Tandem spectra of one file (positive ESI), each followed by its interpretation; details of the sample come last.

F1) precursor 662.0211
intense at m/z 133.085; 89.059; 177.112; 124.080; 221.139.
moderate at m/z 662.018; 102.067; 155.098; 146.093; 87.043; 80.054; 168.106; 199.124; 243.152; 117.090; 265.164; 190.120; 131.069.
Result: By mass alone: 89.059 C4H9O2+, 87.043 C4H7O2+. Often a marker: 89.059 (polyethylene glycol unit); isomers are possible. RT 288 s.

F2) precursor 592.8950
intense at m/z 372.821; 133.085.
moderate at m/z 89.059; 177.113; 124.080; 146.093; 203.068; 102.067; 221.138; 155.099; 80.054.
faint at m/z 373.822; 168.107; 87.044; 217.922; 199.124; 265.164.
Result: Likely inorganic or metal-containing ion. A better scan would help confirm this. RT 288 s.

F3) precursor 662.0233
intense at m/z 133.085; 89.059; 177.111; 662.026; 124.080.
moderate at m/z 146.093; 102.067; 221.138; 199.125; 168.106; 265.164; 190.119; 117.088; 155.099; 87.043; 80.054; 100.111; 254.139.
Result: By mass alone: 100.111 C6H14N+, 89.059 C4H9O2+, 87.043 C4H7O2+. Often a marker: 89.059 (polyethylene glycol unit); isomers are possible. RT 288 s.

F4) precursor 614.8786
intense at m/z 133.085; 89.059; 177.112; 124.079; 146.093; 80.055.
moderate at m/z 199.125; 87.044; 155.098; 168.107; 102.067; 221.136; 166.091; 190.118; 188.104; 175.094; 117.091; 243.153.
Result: By mass alone: 117.091 C6H13O2+, 89.059 C4H9O2+, 87.044 C4H7O2+. Often a marker: 89.059 (polyethylene glycol unit); isomers are possible. RT 288 s.

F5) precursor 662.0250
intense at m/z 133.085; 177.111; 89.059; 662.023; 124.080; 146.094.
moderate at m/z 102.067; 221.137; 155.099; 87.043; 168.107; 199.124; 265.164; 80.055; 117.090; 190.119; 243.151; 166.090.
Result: By mass alone: 89.059 C4H9O2+, 87.043 C4H7O2+. Often a marker: 89.059 (polyethylene glycol unit); isomers are possible. RT 289 s.

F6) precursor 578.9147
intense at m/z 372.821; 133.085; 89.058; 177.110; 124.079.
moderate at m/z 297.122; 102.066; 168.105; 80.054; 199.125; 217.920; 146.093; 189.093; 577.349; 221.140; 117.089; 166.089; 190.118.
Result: By mass alone: 89.058 C4H9O2+. Often a marker: 89.058 (polyethylene glycol unit); isomers are possible. RT 290 s.

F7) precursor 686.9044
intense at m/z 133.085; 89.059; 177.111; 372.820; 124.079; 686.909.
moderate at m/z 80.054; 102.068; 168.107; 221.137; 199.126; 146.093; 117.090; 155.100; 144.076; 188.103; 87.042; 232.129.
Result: By mass alone: 89.059 C4H9O2+. Often a marker: 89.059 (polyethylene glycol unit); isomers are possible. RT 291 s.

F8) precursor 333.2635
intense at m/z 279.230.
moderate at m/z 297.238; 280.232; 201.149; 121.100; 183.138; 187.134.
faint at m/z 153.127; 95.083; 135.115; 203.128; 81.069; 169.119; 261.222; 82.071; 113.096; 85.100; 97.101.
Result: The ion is C18H37O5+. A better scan would help confirm this. RT 292 s.
Structure candidates for C18H36O5 [M+H]+, most likely first: 0.09 Isophloionolic acid, O=C(O)CCCCCCCC(O)C(O)CCCCCCCCO | 0.04 9,10,13-trihydroxystearic acid, CCCCCC(O)CCC(O)C(O)CCCCCCCC(=O)O | 0.87 something else
Assigned peaks: 279.230: C18H31O2+ (loss of 3 H2O) | 203.128: C10H19O4+ (loss of C8H18O) | 153.127: C10H17O+ (loss of C8H20O4) | 121.100: C9H13+ | 113.096: C7H13O+ | 97.101: C7H13+ | 85.100: C6H13+ | 81.069: C6H9+

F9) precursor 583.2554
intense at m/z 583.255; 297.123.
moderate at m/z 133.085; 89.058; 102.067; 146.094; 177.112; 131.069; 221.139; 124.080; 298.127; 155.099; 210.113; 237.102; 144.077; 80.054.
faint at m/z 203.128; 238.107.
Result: Ion formula probably C33H35N4O6+. RT 293 s.
Assigned peaks: 583.255: C33H35N4O6+ precursor | 297.123: C17H17N2O3+ | 238.107: C12H16NO4+ | 237.102: C15H13N2O+ | 210.113: C11H16NO3+ | 203.128: C11H15N4+ | 131.069: C6H11O3+

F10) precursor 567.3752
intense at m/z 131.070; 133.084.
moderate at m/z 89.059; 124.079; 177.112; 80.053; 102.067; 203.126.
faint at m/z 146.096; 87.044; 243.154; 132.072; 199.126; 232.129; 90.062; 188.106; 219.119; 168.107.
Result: By mass alone: 146.096 C10H12N+, 89.059 C4H9O2+, 87.044 C4H7O2+. Often a marker: 89.059 (polyethylene glycol unit); isomers are possible. RT 294 s.

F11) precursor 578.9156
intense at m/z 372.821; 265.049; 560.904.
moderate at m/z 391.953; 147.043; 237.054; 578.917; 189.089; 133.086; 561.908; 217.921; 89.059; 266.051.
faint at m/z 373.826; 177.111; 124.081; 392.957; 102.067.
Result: Mass differences fit H2O to 560.904. By mass alone: 133.086 C6H13O3+, 89.059 C4H9O2+. RT 294 s.

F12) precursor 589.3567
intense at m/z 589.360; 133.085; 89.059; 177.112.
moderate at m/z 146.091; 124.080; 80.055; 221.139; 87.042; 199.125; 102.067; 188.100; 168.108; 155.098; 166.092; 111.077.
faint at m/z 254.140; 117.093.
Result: By mass alone: 146.091 C5H12N3O2+, 89.059 C4H9O2+. Often a marker: 89.059 (polyethylene glycol unit); isomers are possible. RT 295 s.

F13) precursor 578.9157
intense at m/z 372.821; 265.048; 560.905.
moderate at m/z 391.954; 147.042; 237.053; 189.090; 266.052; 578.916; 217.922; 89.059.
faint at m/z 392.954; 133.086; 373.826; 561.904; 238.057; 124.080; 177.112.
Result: Mass differences fit H2O to 560.905. By mass alone: 133.086 C6H13O3+, 89.059 C4H9O2+. RT 295 s.

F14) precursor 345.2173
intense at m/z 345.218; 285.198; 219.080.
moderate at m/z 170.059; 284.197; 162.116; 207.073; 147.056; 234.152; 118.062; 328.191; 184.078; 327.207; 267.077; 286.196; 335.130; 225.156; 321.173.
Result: Ion formula probably C20H29N2O3+. RT 296 s.

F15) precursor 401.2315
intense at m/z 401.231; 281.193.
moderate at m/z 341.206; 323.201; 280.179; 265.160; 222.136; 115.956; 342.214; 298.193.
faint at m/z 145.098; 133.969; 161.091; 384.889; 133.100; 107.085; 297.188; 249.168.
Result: Likely formula C24H32O5 ([M+H]+, ion C24H33O5+). RT 299 s.

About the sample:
Source: Homo sapiens
MS platform: maXis impact HD
Run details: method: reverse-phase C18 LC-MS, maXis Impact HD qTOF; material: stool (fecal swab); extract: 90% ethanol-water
Dataset: American Gut Phase 1 - Metabolomics
Accession: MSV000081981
